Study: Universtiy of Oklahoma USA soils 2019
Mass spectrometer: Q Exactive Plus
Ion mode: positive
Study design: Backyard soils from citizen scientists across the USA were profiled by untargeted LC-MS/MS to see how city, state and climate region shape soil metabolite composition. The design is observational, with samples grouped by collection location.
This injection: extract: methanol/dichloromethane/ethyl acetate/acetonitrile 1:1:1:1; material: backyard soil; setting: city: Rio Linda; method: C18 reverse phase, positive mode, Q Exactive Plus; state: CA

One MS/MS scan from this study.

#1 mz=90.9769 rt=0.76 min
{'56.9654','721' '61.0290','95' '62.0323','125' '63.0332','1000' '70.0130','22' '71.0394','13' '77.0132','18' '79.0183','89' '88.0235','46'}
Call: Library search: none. No confident formula.
